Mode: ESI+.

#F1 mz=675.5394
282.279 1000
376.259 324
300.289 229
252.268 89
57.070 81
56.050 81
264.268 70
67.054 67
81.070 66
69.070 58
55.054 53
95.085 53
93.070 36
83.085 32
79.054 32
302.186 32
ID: By mass alone: 95.085 C7H11+, 81.070 C6H9+, 69.070 C5H9+, 67.054 C5H7+, 57.070 C4H9+, 56.050 C3H6N+, 55.054 C4H7+. No formula scored well. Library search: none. Retention 2.9 min.

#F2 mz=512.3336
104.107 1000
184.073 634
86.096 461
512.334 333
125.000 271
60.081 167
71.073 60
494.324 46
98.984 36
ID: Tentatively the lipid LPC 16:0;O (C24H50NO8P, [M+H]+). Retention 2.9 min.
Assigned peaks: 60.081: C3H10N+; 86.096: C5H12N+; 104.107: C5H14NO+; 125.000: C2H6O4P+; 184.073: C5H15NO4P+; 494.324: C24H49NO7P+ (loss of H2O); 512.334: precursor

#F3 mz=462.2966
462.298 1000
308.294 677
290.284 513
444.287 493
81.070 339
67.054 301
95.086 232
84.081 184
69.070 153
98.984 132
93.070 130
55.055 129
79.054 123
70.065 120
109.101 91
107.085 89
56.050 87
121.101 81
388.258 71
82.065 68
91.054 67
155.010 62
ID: Likely the lipid LPE O-18:3 (C23H44NO6P, [M+H]+). Retention 2.9 min.
Assigned peaks: 55.055: C4H7+; 56.050: C3H6N+; 67.054: C5H7+; 69.070: C5H9+; 70.065: C4H8N+; 79.054: C6H7+; 81.070: C6H9+; 82.065: C5H8N+; 84.081: C5H10N+; 91.054: C7H7+; 93.070: C7H9+; 95.086: C7H11+; 98.984: H4O4P+; 107.085: C8H11+; 109.101: C8H13+; 121.101: C9H13+; 155.010: C3H8O5P+; 290.284: C20H36N+ (loss of C3H9O6P); 308.294: C20H38NO+ (loss of C3H7O5P); 444.287: C23H43NO5P+ (loss of H2O); 462.298: precursor

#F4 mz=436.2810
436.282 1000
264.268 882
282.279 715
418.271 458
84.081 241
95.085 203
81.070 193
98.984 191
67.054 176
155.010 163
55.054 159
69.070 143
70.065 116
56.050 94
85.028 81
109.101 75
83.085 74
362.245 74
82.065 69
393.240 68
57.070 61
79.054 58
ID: Ion formula probably C23H43KNO4+. Class: Fatty Acyls. This ion alone may not settle the call. Retention 2.9 min.
Assigned peaks: 55.054: C4H7+; 56.050: C3H6N+; 57.070: C4H9+; 67.054: C5H7+; 69.070: C5H9+; 70.065: C4H8N+; 79.054: C6H7+; 81.070: C6H9+; 82.065: C5H8N+; 83.085: C6H11+; 84.081: C5H10N+; 85.028: C4H5O2+; 95.085: C7H11+; 98.984: C2H4KO2+; 109.101: C8H13+; 155.010: C5H8KO3+; 264.268: C18H34N+ (loss of C5H9KO4); 282.279: C18H36NO+ (loss of C5H7KO3); 362.245: C20H37KNO2+ (loss of C3H6O2); 393.240: C21H38KO4+ (loss of C2H5N); 418.271: C23H41KNO3+ (loss of H2O); 436.282: precursor

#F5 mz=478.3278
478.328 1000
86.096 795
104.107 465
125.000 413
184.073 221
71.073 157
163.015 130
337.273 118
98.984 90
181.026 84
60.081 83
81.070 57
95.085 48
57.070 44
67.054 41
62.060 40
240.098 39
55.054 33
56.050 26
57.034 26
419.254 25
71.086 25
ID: Tentatively the lipid LPC O-16:2 (C24H48NO6P, [M+H]+). Retention 2.9 min.
Assigned peaks: 55.054: C4H7+; 57.070: C4H9+; 60.081: C3H10N+; 62.060: C2H8NO+; 67.054: C5H7+; 81.070: C6H9+; 86.096: C5H12N+; 95.085: C7H11+; 98.984: H4O4P+; 104.107: C5H14NO+; 125.000: C2H6O4P+; 163.015: C5H8O4P+; 181.026: C5H10O5P+; 184.073: C5H15NO4P+; 240.098: C8H19NO5P+; 337.273: C21H37O3+ (loss of C3H12NO3P); 478.328: precursor

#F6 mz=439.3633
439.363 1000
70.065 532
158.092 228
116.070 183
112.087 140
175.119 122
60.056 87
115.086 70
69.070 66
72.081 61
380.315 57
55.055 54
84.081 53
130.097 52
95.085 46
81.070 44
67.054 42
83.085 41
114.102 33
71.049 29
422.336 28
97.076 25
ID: Tentatively the lipid FA 18:1 amide of arginine (C24H46N4O3, [M+H]+). Retention 2.9 min.
Assigned peaks: 55.055: C4H7+; 67.054: C5H7+; 69.070: C5H9+; 70.065: C4H8N+; 71.049: C4H7O+; 72.081: C4H10N+; 81.070: C6H9+; 83.085: C6H11+; 84.081: C5H10N+; 95.085: C7H11+; 97.076: C5H9N2+; 112.087: C5H10N3+; 114.102: C5H12N3+; 115.086: C5H11N2O+; 116.070: C5H10NO2+; 130.097: C5H12N3O+; 158.092: C6H12N3O2+; 175.119: C6H15N4O2+; 380.315: C23H42NO3+ (loss of CH5N3); 422.336: C24H44N3O3+ (loss of NH3); 439.363: precursor

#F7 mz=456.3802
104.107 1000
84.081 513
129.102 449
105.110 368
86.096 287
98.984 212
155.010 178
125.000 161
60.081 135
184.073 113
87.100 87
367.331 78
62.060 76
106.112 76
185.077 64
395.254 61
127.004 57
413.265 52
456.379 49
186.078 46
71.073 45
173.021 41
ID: By mass alone: 129.102 C6H13N2O+, 104.107 C5H14NO+, 86.096 C5H12N+, 84.081 C5H10N+, 62.060 C2H8NO+, 60.081 C3H10N+. No formula scored well. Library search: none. Retention 2.9 min.

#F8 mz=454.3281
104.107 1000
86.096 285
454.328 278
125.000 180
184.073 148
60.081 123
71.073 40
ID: Likely the lipid LPC O-14:0 (C22H48NO6P, [M+H]+). Retention 2.9 min.
Assigned peaks: 60.081: C3H10N+; 86.096: C5H12N+; 104.107: C5H14NO+; 125.000: C2H6O4P+; 184.073: C5H15NO4P+; 454.328: precursor

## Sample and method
Source: Mus musculus
MS platform: Q Exactive
Material: stomach tissue
Method: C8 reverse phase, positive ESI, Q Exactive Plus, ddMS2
Stomach position: left
Health: Chagas disease (infected)
Time: 89 days
Dataset: Mice GIMap Stomach Positive
